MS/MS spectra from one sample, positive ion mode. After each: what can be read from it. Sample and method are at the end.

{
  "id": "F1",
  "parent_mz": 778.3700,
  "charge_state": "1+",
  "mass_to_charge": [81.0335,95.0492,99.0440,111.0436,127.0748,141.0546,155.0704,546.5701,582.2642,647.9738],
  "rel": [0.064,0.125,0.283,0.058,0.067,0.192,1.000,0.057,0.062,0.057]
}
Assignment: Ion formula probably C32H60NO20+. Estimated probability 0.66. It comes off at 276 s.
Peaks:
- 81.0335 C5H5O+
- 95.0492 C6H7O+
- 99.0440 C5H7O2+
- 111.0436 C6H7O2+
- 127.0748 C7H11O2+
- 141.0546 C7H9O3+
- 155.0704 C8H11O3+

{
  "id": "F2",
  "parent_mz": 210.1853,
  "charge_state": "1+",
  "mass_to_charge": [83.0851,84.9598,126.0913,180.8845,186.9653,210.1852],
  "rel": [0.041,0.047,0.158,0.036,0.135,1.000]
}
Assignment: Likely formula C13H23NO ([M+H]+, ion C13H24NO+). It comes off at 271 s.

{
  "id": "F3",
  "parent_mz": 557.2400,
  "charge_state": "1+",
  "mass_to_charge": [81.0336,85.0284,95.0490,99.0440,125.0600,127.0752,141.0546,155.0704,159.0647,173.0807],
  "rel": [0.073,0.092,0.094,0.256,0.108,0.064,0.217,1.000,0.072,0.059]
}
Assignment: Small ions: 155.0704 C8H11O3+, 141.0546 C7H9O3+, 127.0752 C7H11O2+, 125.0600 C7H9O2+, 99.0440 C5H7O2+, 95.0490 C6H7O+, 85.0284 C4H5O2+, 81.0336 C5H5O+. Tentative formulas, best first: C30H37O10+ 0.17. It comes off at 276 s.

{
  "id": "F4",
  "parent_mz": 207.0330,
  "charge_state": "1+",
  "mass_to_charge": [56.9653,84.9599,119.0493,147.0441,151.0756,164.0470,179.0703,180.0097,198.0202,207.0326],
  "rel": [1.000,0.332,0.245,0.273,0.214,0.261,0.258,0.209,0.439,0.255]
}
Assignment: Probably not a sample metabolite as such: calcium adduct ion, CaC9H11O3+. Estimated probability 0.95. It comes off at 251 s.

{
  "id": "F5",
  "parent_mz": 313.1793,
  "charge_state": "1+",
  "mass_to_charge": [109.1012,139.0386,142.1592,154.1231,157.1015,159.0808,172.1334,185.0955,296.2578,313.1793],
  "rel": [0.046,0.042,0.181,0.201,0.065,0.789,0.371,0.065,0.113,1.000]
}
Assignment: Composition C20H25O3+; not identified further. A better scan would help confirm this. It comes off at 277 s.

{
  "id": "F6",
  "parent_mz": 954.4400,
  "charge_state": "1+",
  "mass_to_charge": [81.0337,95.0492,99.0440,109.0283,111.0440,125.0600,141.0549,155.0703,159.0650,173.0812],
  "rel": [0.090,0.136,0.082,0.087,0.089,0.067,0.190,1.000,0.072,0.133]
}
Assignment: Small ions: 155.0703 C8H11O3+, 141.0549 C7H9O3+, 125.0600 C7H9O2+, 111.0440 C6H7O2+, 109.0283 C6H5O2+, 99.0440 C5H7O2+, 95.0492 C6H7O+, 81.0337 C5H5O+. It comes off at 278 s.

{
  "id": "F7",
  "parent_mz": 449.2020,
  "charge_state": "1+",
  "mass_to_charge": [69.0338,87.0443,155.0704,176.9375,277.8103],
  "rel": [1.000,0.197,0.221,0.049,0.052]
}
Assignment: [M+H]+ of C20H32O11, probably CC(O)CC(=O)OC(C)CC(=O)OC(C)CC(=O)OC(C)CC(=O)OC(C)CC(=O)O. Likely class: Carboxylic acids and derivatives. Estimated probability 0.76. It comes off at 256 s.
Peaks:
- 69.0338 C4H5O+
- 87.0443 C4H7O2+
- 155.0704 C8H11O3+
Ranked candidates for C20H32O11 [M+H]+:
- CC(O)CC(=O)OC(C)CC(=O)OC(C)CC(=O)OC(C)CC(=O)OC(C)CC(=O)O, p=76%
- other, p=24%

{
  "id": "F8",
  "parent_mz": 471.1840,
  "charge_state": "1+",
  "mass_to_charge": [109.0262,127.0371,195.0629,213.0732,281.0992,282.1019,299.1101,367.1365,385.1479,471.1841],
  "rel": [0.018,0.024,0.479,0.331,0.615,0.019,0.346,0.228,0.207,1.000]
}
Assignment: [M+Na]+ of C20H32O11, probably CC(O)CC(=O)OC(C)CC(=O)OC(C)CC(=O)OC(C)CC(=O)OC(C)CC(=O)O. Estimated probability 0.78. It comes off at 254 s.
Peaks:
- 195.0629 C8H12NaO4+
- 213.0732 C8H14NaO5+
- 281.0992 C12H18NaO6+
- 299.1101 C12H20NaO7+
- 367.1365 C16H24NaO8+
- 471.1841 precursor
Ranked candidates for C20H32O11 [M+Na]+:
- CC(O)CC(=O)OC(C)CC(=O)OC(C)CC(=O)OC(C)CC(=O)OC(C)CC(=O)O, p=78%
- other, p=22%

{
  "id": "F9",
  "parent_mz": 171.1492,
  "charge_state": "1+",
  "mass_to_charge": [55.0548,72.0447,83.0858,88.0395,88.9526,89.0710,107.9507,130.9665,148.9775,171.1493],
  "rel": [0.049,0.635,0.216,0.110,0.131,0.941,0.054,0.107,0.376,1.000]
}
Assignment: Likely formula C9H18N2O ([M+H]+, ion C9H19N2O+). Estimated probability 0.87. It comes off at 241 s.
Peaks:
- 55.0548 C4H7+
- 72.0447 C3H6NO+
- 83.0858 C6H11+
- 89.0710 C3H9N2O+
- 171.1493 precursor
Ranked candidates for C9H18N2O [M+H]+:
- 3-Cyclohexyl-1,1-dimethylurea, CN(C)C(=O)NC1CCCCC1, p=49%
- other, p=51%

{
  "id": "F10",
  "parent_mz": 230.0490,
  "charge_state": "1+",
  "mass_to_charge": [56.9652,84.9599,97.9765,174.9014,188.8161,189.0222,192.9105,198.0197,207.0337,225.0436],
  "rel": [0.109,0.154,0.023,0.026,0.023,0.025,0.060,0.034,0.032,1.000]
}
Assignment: Reads as siloxane background ion. Estimated probability 0.95. It comes off at 252 s.

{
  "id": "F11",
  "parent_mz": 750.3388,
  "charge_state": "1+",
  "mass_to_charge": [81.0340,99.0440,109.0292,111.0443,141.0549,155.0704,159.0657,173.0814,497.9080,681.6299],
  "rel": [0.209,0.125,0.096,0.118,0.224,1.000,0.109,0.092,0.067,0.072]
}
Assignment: Small ions: 155.0704 C8H11O3+, 141.0549 C7H9O3+, 111.0443 C6H7O2+, 99.0440 C5H7O2+, 81.0340 C5H5O+. It comes off at 279 s.

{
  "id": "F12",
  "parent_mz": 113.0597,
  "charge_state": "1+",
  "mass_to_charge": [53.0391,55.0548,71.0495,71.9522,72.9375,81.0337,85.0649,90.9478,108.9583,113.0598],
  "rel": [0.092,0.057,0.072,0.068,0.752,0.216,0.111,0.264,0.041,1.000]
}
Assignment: Likely formula C6H8O2 ([M+H]+, ion C6H9O2+). It comes off at 284 s.

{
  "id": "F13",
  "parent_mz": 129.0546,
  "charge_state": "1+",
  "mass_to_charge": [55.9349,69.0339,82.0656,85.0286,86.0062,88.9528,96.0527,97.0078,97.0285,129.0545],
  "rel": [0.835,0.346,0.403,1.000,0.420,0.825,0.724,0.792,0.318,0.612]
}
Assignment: Precursor loses CH4O to 97.0285, C2H4O2 to 69.0339. Small ions: 97.0285 C5H5O2+, 85.0286 C4H5O2+, 69.0339 C4H5O+. It comes off at 276 s.

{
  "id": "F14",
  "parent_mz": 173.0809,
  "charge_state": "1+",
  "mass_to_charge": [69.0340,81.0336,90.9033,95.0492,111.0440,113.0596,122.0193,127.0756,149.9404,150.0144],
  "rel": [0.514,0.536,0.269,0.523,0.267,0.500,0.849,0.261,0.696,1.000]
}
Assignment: Ion formula probably C8H13O4+. Estimated probability 0.64. It comes off at 256 s.
Peaks:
- 69.0340 C4H5O+
- 81.0336 C5H5O+
- 95.0492 C6H7O+
- 111.0440 C6H7O2+
- 113.0596 C6H9O2+
- 127.0756 C7H11O2+

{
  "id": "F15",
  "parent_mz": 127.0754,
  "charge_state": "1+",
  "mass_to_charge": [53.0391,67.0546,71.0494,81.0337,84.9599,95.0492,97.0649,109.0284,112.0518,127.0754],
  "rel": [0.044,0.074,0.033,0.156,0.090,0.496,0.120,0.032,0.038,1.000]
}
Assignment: Likely formula C7H10O2 ([M+H]+, ion C7H11O2+). Estimated probability 0.75. It comes off at 274 s.
Peaks:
- 53.0391 C4H5+
- 67.0546 C5H7+
- 71.0494 C4H7O+
- 81.0337 C5H5O+
- 95.0492 C6H7O+
- 97.0649 C6H9O+
- 127.0754 precursor

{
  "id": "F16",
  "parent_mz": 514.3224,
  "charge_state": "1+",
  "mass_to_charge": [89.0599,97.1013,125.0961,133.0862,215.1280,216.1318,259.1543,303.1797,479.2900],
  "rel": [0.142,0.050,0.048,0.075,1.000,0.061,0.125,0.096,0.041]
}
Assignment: Likely formula C23H44O11 ([M+NH4]+, ion C23H48NO11+). Estimated probability 0.87. It comes off at 239 s.
Peaks:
- 89.0599 C4H9O2+
- 97.1013 C7H13+
- 125.0961 C8H13O+
- 133.0862 C6H13O3+
- 215.1280 C11H19O4+
- 259.1543 C13H23O5+
Ranked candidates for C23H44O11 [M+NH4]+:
- O=C(O)CCCCCCCC(=O)OCCOCCOCCOCCOCCOCCOCCO (in silico), p=15%
- O=C(CCCCCCCC(=O)OCCOCCOCCOCCO)OCCOCCOCCO (in silico), p=7%
- other, p=78%

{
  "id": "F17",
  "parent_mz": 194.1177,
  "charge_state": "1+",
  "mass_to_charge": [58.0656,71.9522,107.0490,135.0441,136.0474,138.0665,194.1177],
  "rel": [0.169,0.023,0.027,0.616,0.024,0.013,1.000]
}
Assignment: [M]+ of C11H16NO2; best candidate, uncertain: (4-carboxyphenyl)methyl-trimethylazanium, C[N+](C)(C)Cc1ccc(C(=O)O)cc1. Estimated probability 0.58. It comes off at 253 s.
Peaks:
- 58.0656 C3H8N+
- 107.0490 C7H7O+
- 135.0441 C8H7O2+
- 194.1177 precursor
Ranked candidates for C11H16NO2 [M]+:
- (4-carboxyphenyl)methyl-trimethylazanium, C[N+](C)(C)Cc1ccc(C(=O)O)cc1, p=58%
- (3-carboxyphenyl)methyl-trimethylazanium, C[N+](C)(C)Cc1cccc(C(=O)O)c1, p=6%
- other, p=36%

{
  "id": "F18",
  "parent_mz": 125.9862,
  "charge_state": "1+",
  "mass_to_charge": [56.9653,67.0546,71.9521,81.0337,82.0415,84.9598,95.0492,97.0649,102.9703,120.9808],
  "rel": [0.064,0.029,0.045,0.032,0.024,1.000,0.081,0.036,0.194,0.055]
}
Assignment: Probably not a sample metabolite as such: calcium adduct ion, CaC3H4NO2+. Estimated probability 0.65. It comes off at 270 s.

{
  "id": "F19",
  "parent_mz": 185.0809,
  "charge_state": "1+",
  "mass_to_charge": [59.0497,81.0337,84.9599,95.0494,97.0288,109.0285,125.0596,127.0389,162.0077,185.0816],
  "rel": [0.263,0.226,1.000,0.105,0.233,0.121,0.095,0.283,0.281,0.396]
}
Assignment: Composition C9H13O4+; not identified further. It comes off at 262 s.

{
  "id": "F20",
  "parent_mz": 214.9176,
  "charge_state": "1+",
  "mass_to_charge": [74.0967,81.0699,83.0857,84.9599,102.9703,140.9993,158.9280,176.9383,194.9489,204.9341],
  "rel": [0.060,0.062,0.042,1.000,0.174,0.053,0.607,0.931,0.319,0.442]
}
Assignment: Reads as inorganic or metal-containing ion. Estimated probability 0.80. It comes off at 264 s.

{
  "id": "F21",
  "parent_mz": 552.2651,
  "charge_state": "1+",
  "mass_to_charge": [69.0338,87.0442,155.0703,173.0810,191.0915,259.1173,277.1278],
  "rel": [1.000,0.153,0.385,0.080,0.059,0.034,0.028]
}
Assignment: [M+NH4]+ of C24H38O13, probably CC(O)CC(=O)OC(C)CC(=O)OC(C)CC(=O)OC(C)CC(=O)OC(C)CC(=O)OC(C)CC(=O)O. Estimated probability 0.79. It comes off at 281 s.
Peaks:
- 69.0338 C4H5O+
- 87.0442 C4H7O2+
- 155.0703 C8H11O3+
- 173.0810 C8H13O4+
- 191.0915 C8H15O5+
Ranked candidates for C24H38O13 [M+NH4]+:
- CC(O)CC(=O)OC(C)CC(=O)OC(C)CC(=O)OC(C)CC(=O)OC(C)CC(=O)OC(C)CC(=O)O, p=79%
- other, p=21%

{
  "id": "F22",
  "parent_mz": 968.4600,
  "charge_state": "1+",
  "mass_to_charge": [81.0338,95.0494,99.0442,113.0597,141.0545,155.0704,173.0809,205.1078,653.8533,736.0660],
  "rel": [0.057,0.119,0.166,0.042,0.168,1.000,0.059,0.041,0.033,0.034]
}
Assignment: Small ions: 173.0809 C8H13O4+, 155.0704 C8H11O3+, 141.0545 C7H9O3+, 99.0442 C5H7O2+, 95.0494 C6H7O+, 81.0338 C5H5O+. It comes off at 284 s.

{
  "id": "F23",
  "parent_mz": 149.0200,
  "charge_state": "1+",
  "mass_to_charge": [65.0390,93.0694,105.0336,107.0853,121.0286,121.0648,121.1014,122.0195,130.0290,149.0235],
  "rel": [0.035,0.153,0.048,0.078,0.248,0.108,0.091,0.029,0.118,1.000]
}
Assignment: Small ions: 65.0390 C5H5+. It comes off at 268 s.

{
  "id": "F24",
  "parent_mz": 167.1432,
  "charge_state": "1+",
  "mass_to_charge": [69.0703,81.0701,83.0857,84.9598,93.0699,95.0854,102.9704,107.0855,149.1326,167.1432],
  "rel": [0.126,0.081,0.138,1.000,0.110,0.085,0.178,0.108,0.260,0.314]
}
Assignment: Composition C11H19O+; not identified further. Much of the strong signal is not assigned to this ion. It comes off at 255 s.

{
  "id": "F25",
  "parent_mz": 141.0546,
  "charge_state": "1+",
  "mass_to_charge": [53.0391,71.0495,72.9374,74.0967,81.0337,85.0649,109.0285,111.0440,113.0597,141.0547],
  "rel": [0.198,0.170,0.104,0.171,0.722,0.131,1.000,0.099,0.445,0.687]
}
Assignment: Likely formula C7H8O3 ([M+H]+, ion C7H9O3+). Estimated probability 0.82. It comes off at 274 s.
Peaks:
- 53.0391 C4H5+
- 71.0495 C4H7O+
- 81.0337 C5H5O+
- 85.0649 C5H9O+
- 109.0285 C6H5O2+
- 111.0440 C6H7O2+
- 113.0597 C6H9O2+
- 141.0547 precursor

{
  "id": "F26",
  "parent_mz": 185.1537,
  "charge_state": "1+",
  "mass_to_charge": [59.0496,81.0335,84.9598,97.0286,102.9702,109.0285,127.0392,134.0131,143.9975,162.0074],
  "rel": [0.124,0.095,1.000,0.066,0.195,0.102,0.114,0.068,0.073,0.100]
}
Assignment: Composition C11H21O2+; not identified further. A better scan would help confirm this. Much of the strong signal is not assigned to this ion. It comes off at 255 s.

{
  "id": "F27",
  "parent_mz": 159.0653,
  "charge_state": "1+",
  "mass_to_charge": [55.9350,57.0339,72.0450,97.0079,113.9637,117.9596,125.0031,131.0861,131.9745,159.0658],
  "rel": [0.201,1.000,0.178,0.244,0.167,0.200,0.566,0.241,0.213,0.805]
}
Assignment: Likely formula C7H10O4 ([M+H]+, ion C7H11O4+). It comes off at 247 s.

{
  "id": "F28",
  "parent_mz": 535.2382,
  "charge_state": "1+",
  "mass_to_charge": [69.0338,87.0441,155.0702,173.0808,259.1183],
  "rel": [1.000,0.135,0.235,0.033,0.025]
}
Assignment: [M+H]+ of C24H38O13, probably CC(O)CC(=O)OC(C)CC(=O)OC(C)CC(=O)OC(C)CC(=O)OC(C)CC(=O)OC(C)CC(=O)O. Estimated probability 0.74. It comes off at 280 s.
Peaks:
- 69.0338 C4H5O+
- 87.0441 C4H7O2+
- 155.0702 C8H11O3+
Ranked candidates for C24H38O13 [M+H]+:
- CC(O)CC(=O)OC(C)CC(=O)OC(C)CC(=O)OC(C)CC(=O)OC(C)CC(=O)OC(C)CC(=O)O, p=74%
- other, p=26%

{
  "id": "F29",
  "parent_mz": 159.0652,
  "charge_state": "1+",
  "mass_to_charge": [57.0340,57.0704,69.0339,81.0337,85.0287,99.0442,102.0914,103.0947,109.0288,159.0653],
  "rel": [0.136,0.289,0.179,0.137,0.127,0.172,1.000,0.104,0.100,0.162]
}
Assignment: Likely formula C7H10O4 ([M+H]+, ion C7H11O4+). It comes off at 279 s.

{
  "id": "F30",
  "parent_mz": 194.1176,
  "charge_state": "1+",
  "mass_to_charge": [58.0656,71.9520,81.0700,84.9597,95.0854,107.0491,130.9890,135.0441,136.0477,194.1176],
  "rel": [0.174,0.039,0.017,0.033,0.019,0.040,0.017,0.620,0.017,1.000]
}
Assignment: [M]+ of C11H16NO2; best candidate, uncertain: (4-carboxyphenyl)methyl-trimethylazanium, C[N+](C)(C)Cc1ccc(C(=O)O)cc1. Estimated probability 0.55. It comes off at 283 s.
Peaks:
- 58.0656 C3H8N+
- 107.0491 C7H7O+
- 135.0441 C8H7O2+
- 194.1176 precursor
Ranked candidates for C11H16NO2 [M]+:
- (4-carboxyphenyl)methyl-trimethylazanium, C[N+](C)(C)Cc1ccc(C(=O)O)cc1, p=55%
- (3-carboxyphenyl)methyl-trimethylazanium, C[N+](C)(C)Cc1cccc(C(=O)O)c1, p=6%
- other, p=39%

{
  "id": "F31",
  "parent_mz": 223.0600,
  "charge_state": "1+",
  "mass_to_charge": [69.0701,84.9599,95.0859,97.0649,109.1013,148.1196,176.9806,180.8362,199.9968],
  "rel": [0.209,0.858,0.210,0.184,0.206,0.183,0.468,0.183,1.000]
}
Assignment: Small ions: 97.0649 C6H9O+, 95.0859 C7H11+, 69.0701 C5H9+. It comes off at 282 s.

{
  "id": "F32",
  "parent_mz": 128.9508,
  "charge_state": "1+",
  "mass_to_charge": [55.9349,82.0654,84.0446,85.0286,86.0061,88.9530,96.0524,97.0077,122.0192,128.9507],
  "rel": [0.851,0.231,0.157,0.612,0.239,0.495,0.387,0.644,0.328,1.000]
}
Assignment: Reads as inorganic or metal-containing ion. A better scan would help confirm this. Estimated probability 0.78. It comes off at 269 s.

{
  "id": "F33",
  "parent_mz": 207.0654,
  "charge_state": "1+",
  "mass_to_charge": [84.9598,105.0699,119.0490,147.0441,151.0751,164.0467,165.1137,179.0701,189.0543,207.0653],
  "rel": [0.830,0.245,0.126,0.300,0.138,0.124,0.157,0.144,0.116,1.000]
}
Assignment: Ion formula probably C11H11O4+. It comes off at 266 s.

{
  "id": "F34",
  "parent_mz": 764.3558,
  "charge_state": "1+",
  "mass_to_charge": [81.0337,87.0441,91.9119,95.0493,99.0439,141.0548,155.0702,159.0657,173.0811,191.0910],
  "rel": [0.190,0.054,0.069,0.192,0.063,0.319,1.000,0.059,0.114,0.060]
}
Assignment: Likely formula C31H54O20 ([M+NH4]+, ion C31H58NO20+). Estimated probability 0.82. It comes off at 276 s.
Peaks:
- 81.0337 C5H5O+
- 87.0441 C4H7O2+
- 95.0493 C6H7O+
- 99.0439 C5H7O2+
- 141.0548 C7H9O3+
- 155.0702 C8H11O3+
- 159.0657 C7H11O4+
- 173.0811 C8H13O4+
- 191.0910 C8H15O5+

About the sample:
Sample origin: Homo sapiens
Acquired on: Q Exactive
Study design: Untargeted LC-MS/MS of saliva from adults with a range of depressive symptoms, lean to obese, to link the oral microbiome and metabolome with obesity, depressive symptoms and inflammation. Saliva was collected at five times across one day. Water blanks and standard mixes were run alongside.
Extract: 80% methanol
Material: saliva
Time: waking
Title: SEED - Saliva Dataset
